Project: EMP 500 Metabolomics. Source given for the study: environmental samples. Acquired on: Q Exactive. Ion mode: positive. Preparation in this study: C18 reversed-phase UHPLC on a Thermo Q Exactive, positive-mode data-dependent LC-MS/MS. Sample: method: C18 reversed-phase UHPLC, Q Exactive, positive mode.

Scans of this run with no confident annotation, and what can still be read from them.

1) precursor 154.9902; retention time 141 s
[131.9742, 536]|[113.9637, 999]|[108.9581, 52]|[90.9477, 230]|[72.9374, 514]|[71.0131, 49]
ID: Reads as inorganic or metal-containing ion. (p = 0.80)

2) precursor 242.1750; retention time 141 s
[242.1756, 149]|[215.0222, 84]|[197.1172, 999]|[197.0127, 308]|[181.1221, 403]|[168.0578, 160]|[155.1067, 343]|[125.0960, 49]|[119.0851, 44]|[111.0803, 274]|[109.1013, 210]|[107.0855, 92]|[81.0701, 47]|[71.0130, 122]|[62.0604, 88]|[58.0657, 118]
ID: Precursor loses C2H7N to 197.1172. Tentative formulas, best first: C13H24NO3+ 0.81. Assuming C13H24NO3+: main product ions: 197.1172 C11H17O3+, 181.1221 C11H17O2+, 155.1067 C9H15O2+, 125.0960 C8H13O+, 119.0851 C9H11+, 111.0803 C7H11O+, 109.1013 C8H13+, 107.0855 C8H11+, 81.0701 C6H9+, 71.0130 C3H3O2+, 62.0604 C2H8NO+, 58.0657 C3H8N+.

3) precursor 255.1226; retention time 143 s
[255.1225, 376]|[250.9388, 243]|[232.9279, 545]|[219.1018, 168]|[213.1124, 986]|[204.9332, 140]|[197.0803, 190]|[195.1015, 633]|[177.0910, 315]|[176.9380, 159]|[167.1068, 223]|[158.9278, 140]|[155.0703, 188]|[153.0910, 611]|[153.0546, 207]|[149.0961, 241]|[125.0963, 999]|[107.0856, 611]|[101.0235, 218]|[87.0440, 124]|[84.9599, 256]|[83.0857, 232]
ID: Likely formula C13H18O5 ([M+H]+, ion C13H19O5+). (p = 0.75).
Peaks: 83.0857 C6H11+ (loss of C7H8O5); 87.0440 C4H7O2+ (loss of C9H12O3); 101.0235 C4H5O3+ (loss of C9H14O2); 107.0856 C8H11+ (loss of C5H8O5); 125.0963 C8H13O+ (loss of C5H6O4); 149.0961 C10H13O+ (loss of C3H6O4); 153.0546 C8H9O3+ (loss of C5H10O2); 153.0910 C9H13O2+ (loss of C4H6O3); 155.0703 C8H11O3+ (loss of C5H8O2); 167.1068 C10H15O2+ (loss of C3H4O3); 177.0910 C11H13O2+ (loss of C2H6O3); 195.1015 C11H15O3+ (loss of C2H4O2); 197.0803 C10H13O4+ (loss of C3H6O); 213.1124 C11H17O4+ (loss of C2H2O); 219.1018 C13H15O3+ (loss of 2 H2O); 255.1225 precursor

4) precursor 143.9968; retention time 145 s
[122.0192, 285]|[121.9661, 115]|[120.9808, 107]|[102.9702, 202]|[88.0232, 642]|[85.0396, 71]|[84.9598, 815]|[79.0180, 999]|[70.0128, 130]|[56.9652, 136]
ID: Low-mass fragments fit 79.0180 C5H3O+.

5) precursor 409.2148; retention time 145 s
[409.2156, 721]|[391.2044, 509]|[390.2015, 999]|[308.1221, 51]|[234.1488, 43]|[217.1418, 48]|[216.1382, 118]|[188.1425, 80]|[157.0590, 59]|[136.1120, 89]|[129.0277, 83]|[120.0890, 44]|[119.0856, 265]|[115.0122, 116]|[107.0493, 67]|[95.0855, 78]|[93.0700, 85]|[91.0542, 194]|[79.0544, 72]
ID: Precursor loses H2O to 391.2044. Low-mass fragments fit 136.1120 C9H14N+, 119.0856 C9H11+, 107.0493 C7H7O+, 95.0855 C7H11+, 93.0700 C7H9+, 91.0542 C7H7+, 79.0544 C6H7+. Possible markers: 91.0542 (benzyl or tropylium).

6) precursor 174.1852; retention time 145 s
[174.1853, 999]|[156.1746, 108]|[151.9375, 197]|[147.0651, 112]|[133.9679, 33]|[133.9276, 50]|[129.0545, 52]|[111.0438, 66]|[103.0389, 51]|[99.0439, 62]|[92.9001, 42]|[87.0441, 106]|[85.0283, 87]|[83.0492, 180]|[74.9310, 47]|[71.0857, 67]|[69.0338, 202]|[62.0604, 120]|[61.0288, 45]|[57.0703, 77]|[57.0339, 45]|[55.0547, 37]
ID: Likely formula C10H23NO ([M+H]+, ion C10H24NO+).

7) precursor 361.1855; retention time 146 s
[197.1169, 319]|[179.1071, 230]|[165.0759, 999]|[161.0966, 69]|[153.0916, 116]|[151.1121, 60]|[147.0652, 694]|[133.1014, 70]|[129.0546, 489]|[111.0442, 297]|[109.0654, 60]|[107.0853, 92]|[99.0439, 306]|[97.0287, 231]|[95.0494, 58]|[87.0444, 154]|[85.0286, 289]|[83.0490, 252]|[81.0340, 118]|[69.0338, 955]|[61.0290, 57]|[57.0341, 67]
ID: Best ion formula, uncertain: C17H29O8+. (p = 0.76).
Peaks: 57.0341 C3H5O+; 61.0290 C2H5O2+; 69.0338 C4H5O+; 81.0340 C5H5O+; 83.0490 C5H7O+; 85.0286 C4H5O2+; 87.0444 C4H7O2+; 95.0494 C6H7O+; 97.0287 C5H5O2+; 99.0439 C5H7O2+; 107.0853 C8H11+; 109.0654 C7H9O+; 111.0442 C6H7O2+; 129.0546 C6H9O3+; 133.1014 C10H13+; 147.0652 C6H11O4+; 151.1121 C10H15O+; 153.0916 C9H13O2+; 161.0966 C11H13O+; 165.0759 C6H13O5+ (loss of C11H16O3); 179.1071 C11H15O2+ (loss of C6H14O6); 197.1169 C11H17O3+ (loss of C6H12O5)

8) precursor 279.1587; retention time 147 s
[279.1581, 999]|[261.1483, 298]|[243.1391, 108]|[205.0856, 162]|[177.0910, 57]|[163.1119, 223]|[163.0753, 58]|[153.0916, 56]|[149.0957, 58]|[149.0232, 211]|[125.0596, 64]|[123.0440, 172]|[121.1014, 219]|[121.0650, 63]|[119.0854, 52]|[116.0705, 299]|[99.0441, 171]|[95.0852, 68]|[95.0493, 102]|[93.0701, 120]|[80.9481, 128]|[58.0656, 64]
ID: Likely formula C16H22O4 ([M+H]+, ion C16H23O4+). (p = 0.86).
Peaks: 93.0701 C7H9+ (loss of C9H14O4); 95.0493 C6H7O+ (loss of C10H16O3); 95.0852 C7H11+ (loss of C9H12O4); 99.0441 C5H7O2+ (loss of C11H16O2); 119.0854 C9H11+ (loss of C7H12O4); 121.0650 C8H9O+ (loss of C8H14O3); 121.1014 C9H13+ (loss of C7H10O4); 123.0440 C7H7O2+ (loss of C9H16O2); 125.0596 C7H9O2+ (loss of C9H14O2); 149.0232 C8H5O3+ (loss of C8H18O); 149.0957 C10H13O+ (loss of C6H10O3); 153.0916 C9H13O2+ (loss of C7H10O2); 163.0753 C10H11O2+ (loss of C6H12O2); 163.1119 C11H15O+ (loss of C5H8O3); 177.0910 C11H13O2+ (loss of C5H10O2); 205.0856 C12H13O3+ (loss of C4H10O); 243.1391 C16H19O2+ (loss of 2 H2O); 261.1483 C16H21O3+ (loss of H2O); 279.1581 precursor

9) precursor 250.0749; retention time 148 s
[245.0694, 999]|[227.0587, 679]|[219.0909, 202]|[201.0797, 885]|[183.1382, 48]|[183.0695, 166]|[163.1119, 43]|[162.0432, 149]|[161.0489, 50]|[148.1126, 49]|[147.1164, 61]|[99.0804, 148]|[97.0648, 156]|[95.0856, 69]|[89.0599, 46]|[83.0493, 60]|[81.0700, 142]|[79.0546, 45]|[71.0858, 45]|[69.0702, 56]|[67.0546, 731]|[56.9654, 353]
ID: Probably not a sample metabolite as such: calcium adduct ion, CaC11H16NO3+. (p = 0.60)

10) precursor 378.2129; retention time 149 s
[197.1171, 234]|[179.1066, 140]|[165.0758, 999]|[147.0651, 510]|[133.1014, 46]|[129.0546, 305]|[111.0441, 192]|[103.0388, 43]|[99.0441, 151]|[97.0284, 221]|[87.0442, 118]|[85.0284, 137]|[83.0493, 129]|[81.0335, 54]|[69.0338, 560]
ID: Tentative formulas, best first: C17H32NO8+ 0.76. The first would be C17H28O8 as [M+NH4]+. Assuming C17H32NO8+: assigned ions: 197.1171 C11H17O3+, 179.1066 C11H15O2+, 165.0758 C6H13O5+, 147.0651 C6H11O4+, 133.1014 C10H13+, 129.0546 C6H9O3+, 111.0441 C6H7O2+, 103.0388 C4H7O3+, 99.0441 C5H7O2+, 97.0284 C5H5O2+, 87.0442 C4H7O2+, 85.0284 C4H5O2+, 83.0493 C5H7O+, 81.0335 C5H5O+, 69.0338 C4H5O+.

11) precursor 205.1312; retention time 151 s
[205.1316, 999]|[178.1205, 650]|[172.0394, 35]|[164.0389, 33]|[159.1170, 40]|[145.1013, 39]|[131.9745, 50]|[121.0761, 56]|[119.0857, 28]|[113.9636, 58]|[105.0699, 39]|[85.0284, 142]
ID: The ion is C10H18N2NaO+. A better scan would help confirm this. (p = 0.92).
Peaks: 105.0699 C8H9+ (loss of C2H9N2NaO); 119.0857 C9H11+ (loss of CH7N2NaO); 121.0761 C7H9N2+ (loss of C3H9NaO); 178.1205 C9H17NNaO+ (loss of HCN); 205.1316 precursor

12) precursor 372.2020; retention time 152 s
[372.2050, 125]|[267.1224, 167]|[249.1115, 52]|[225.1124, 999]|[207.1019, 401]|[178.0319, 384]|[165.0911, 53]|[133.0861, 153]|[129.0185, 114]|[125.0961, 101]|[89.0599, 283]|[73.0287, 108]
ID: Best ion formula, uncertain: C18H30NO7+. (p = 0.51).
Peaks: 73.0287 C3H5O2+; 89.0599 C4H9O2+; 125.0961 C8H13O+; 129.0185 C5H5O4+; 133.0861 C6H13O3+; 165.0911 C10H13O2+; 207.1019 C12H15O3+ (loss of C6H15NO4); 225.1124 C12H17O4+ (loss of C6H13NO3); 267.1224 C14H19O5+ (loss of C4H11NO2); 372.2050 precursor

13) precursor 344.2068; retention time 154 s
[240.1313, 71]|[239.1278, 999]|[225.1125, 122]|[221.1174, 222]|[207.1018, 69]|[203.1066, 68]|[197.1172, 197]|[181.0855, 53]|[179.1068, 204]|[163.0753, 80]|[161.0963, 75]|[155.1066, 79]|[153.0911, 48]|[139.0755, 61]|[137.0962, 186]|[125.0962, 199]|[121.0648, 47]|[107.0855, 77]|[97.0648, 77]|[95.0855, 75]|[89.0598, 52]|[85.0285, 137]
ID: Likely formula C17H26O6 ([M+NH4]+, ion C17H30NO6+). (p = 0.78).
Peaks: 85.0285 C4H5O2+; 89.0598 C4H9O2+; 95.0855 C7H11+; 97.0648 C6H9O+; 107.0855 C8H11+; 121.0648 C8H9O+; 125.0962 C8H13O+; 137.0962 C9H13O+; 139.0755 C8H11O2+; 153.0911 C9H13O2+ (loss of C8H17NO4); 155.1066 C9H15O2+ (loss of C8H15NO4); 161.0963 C11H13O+ (loss of C6H17NO5); 163.0753 C10H11O2+ (loss of C7H19NO4); 179.1068 C11H15O2+ (loss of C6H15NO4); 181.0855 C10H13O3+ (loss of C7H17NO3); 197.1172 C11H17O3+ (loss of C6H13NO3); 225.1125 C12H17O4+ (loss of C5H13NO2); 239.1278 C13H19O4+ (loss of C4H11NO2)

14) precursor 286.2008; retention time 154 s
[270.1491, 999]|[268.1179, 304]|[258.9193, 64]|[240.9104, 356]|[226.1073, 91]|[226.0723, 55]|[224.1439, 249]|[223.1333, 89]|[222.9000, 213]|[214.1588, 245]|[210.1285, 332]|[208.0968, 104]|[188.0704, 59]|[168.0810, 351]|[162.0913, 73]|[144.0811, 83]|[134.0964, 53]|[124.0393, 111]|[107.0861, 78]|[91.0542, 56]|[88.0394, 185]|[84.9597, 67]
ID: The ion is C15H28NO4+. A better scan would help confirm this. Some main peaks are unassigned, so the spectrum may be mixed.

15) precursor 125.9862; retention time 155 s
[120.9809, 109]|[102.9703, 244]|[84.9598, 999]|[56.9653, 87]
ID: Probably not a sample metabolite as such: calcium adduct ion, CaC3H4NO2+. (p = 0.65)
